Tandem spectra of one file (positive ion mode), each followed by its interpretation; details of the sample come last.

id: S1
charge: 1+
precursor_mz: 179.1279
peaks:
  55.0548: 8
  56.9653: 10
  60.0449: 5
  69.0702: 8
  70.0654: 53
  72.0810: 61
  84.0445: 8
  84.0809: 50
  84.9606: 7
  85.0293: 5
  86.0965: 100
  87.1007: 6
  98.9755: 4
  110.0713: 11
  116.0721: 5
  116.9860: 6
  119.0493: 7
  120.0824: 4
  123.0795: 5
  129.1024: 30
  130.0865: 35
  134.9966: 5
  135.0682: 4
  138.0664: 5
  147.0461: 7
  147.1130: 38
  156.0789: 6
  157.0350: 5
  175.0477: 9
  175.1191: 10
Fragments with one fitting formula: 147.1130 C6H15N2O2+, 86.0965 C5H12N+, 84.0809 C5H10N+, 72.0810 C4H10N+, 70.0654 C4H8N+. Possible markers: 86.0965 (leucine or isoleucine immonium), 84.0809 (lysine or pipecolate immonium), 70.0654 (proline immonium). RT 0.5 min.

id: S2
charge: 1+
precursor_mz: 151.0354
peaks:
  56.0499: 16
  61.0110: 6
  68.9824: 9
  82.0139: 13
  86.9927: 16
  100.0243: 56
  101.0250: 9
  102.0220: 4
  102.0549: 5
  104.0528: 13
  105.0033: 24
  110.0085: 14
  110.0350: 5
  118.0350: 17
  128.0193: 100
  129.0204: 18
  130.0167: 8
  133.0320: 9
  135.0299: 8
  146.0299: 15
Likely magnesium adduct ion: MgC5H7N2O2+. RT 0.5 min.

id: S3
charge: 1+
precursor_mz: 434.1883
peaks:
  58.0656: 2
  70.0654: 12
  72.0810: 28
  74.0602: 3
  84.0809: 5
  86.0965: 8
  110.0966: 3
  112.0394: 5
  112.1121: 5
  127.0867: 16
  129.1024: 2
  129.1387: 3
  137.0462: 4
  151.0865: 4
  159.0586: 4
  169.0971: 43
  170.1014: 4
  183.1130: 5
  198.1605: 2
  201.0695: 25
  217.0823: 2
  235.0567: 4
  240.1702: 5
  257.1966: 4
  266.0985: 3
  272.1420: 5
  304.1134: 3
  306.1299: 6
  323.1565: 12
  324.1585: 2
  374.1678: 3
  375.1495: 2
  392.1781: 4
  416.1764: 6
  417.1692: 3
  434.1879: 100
Ion C17H32N5O4S2+, likely [M+H]+ of C17H31N5O4S2; structure open. Class: Carboxylic acids and derivatives. RT 0.5 min.
Fragment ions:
58.0656 = C3H8N+
70.0654 = C4H8N+
72.0810 = C4H10N+
74.0602 = C3H8NO+
84.0809 = C5H10N+
86.0965 = C5H12N+
110.0966 = C7H12N+
112.0394 = C5H6NO2+
112.1121 = C7H14N+
127.0867 = C6H11N2O+
129.1024 = C6H13N2O+
129.1387 = C7H17N2+
151.0865 = C8H11N2O+
159.0586 = C6H11N2OS+
169.0971 = C8H13N2O2+
183.1130 = C9H15N2O2+
198.1605 = C10H20N3O+
217.0823 = C9H17N2S2+
240.1702 = C12H22N3O2+ (C5H10N2O2S2 lost)
257.1966 = C12H25N4O2+ (C5H7NO2S2 lost)
266.0985 = C9H20N3O2S2+ (C8H12N2O2 lost)
272.1420 = C12H22N3O2S+ (C5H10N2O2S lost)
304.1134 = C12H22N3O2S2+ (C5H10N2O2 lost)
306.1299 = C12H24N3O2S2+ (C5H8N2O2 lost)
323.1565 = C12H27N4O2S2+ (C5H5NO2 lost)
374.1678 = C15H28N5O2S2+ (C2H4O2 lost)
392.1781 = C15H30N5O3S2+ (C2H2O lost)
416.1764 = C17H30N5O3S2+ (H2O lost)
434.1879 = C17H32N5O4S2+ (precursor)

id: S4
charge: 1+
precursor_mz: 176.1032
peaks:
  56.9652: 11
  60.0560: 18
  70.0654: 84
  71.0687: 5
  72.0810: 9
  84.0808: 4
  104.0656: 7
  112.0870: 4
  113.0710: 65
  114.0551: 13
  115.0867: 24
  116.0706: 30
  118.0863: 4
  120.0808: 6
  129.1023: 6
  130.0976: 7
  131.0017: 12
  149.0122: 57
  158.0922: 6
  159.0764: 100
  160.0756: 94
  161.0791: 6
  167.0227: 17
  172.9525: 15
[M+H]+ of C6H13N3O3, probably Citrulline, NC(=O)NCCCC(N)C(=O)O. Class: Carboxylic acids and derivatives. RT 0.5 min.
Fragment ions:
70.0654 = C4H8N+ (C2H6N2O3 lost)
72.0810 = C4H10N+ (C2H4N2O3 lost)
84.0808 = C5H10N+ (CH4N2O3 lost)
112.0870 = C5H10N3+ (CH2O2 + H2O lost)
113.0710 = C5H9N2O+ (CH5NO2 lost)
114.0551 = C5H8NO2+ (CH6N2O lost)
115.0867 = C5H11N2O+ (CH3NO2 lost)
116.0706 = C5H10NO2+ from *CCCC(N)C(=O)O
118.0863 = C5H12NO2+ from *CCCC(N)C(=O)O
130.0976 = C5H12N3O+ (CH2O2 lost)
158.0922 = C6H12N3O2+ (H2O lost)
159.0764 = C6H11N2O3+ (NH3 lost)
Ranked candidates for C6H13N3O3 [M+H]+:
89% Citrulline, NC(=O)NCCCC(N)C(=O)O
11% other

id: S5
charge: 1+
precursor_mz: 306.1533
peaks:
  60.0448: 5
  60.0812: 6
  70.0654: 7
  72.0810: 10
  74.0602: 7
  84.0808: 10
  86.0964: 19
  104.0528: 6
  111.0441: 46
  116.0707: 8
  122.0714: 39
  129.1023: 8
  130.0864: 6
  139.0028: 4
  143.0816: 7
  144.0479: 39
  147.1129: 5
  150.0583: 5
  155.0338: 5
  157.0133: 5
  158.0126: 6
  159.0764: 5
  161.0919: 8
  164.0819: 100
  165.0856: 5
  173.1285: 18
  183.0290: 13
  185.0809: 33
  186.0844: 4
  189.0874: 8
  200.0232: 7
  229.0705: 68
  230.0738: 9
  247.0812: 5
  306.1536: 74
Tentative composition C13H24NO7+. This scan alone may not settle the call. RT 0.5 min.

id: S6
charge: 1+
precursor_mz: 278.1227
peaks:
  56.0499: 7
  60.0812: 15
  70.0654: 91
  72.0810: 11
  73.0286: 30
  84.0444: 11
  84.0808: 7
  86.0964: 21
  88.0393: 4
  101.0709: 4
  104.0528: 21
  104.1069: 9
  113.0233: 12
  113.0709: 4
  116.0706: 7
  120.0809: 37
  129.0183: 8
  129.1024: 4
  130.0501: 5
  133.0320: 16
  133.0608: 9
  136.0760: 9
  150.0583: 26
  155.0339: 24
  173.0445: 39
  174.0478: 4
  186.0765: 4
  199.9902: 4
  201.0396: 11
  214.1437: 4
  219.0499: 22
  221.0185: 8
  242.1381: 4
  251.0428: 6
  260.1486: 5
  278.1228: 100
Tentative composition C11H20NO7+. This scan alone may not settle the call. RT 0.6 min.
Fragment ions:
56.0499 = C3H6N+
60.0812 = C3H10N+
70.0654 = C4H8N+
72.0810 = C4H10N+
73.0286 = C3H5O2+
84.0444 = C4H6NO+ (C7H14O6 lost)
84.0808 = C5H10N+ (C6H10O7 lost)
86.0964 = C5H12N+ (C6H8O7 lost)
88.0393 = C3H6NO2+ (C8H14O5 lost)
104.1069 = C5H14NO+ (C6H6O6 lost)
113.0233 = C5H5O3+ (C6H15NO4 lost)
116.0706 = C5H10NO2+ (C6H10O5 lost)
120.0809 = C8H10N+ (C3H10O7 lost)
129.0183 = C5H5O4+ (C6H15NO3 lost)
130.0501 = C5H8NO3+ (C6H12O4 lost)
136.0760 = C8H10NO+ (C3H10O6 lost)
173.0445 = C7H9O5+ (C4H11NO2 lost)
186.0765 = C8H12NO4+ (C3H8O3 lost)
201.0396 = C8H9O6+ (C3H11NO lost)
219.0499 = C8H11O7+ (C3H9N lost)
278.1228 = C11H20NO7+ (precursor)
Ranked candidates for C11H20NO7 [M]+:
21% C[N+](C)(C)CCOC(=O)CC(O)(CC(=O)O)C(=O)O
8% C[N+](C)(C)CCOC(=O)C(O)(CC(=O)O)CC(=O)O
8% C[N+](C)(C)CCOC(=O)CC(C(=O)O)C(O)C(=O)O
5% C[N+](C)(C)CCOC(=O)C(O)C(CC(=O)O)C(=O)O
58% other

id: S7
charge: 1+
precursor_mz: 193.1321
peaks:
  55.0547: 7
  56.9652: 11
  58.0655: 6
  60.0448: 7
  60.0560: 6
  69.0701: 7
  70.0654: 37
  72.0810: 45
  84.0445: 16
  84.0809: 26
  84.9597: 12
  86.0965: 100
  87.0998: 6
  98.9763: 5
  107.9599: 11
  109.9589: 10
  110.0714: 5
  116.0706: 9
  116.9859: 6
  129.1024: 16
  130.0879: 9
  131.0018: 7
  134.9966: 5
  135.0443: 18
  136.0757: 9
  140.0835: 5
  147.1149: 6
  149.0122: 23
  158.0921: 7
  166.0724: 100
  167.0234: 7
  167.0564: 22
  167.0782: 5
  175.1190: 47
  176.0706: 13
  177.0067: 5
Tentative composition C9H18N2NaO+. This ion alone may not settle the call. RT 0.6 min.

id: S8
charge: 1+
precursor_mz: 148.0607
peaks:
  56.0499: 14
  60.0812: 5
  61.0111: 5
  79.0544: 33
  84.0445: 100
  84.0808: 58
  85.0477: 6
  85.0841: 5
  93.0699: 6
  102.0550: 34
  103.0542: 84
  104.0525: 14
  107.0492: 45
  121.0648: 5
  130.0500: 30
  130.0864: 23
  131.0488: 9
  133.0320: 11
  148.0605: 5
Likely glutamic acid, NC(CCC(=O)O)C(=O)O or a close isomer (C5H9NO4, [M+H]+). RT 0.6 min.

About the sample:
Organism: Mus musculus
Mass spectrometer: Q-Exactive
Preparation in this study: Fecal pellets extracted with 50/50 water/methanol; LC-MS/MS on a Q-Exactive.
Sample metadata: latitude and longitude as deposited: 32.84 N, 117.26 W; material: feces; treatment: room air control; setting: On counter; medium: high-fat diet; time: collection 4; extract: 50/50 water/methanol; cage: 7; dose: 6 weeks; genotype: LDLR knockout
Title: Mouse Fecal Metabolites
MassIVE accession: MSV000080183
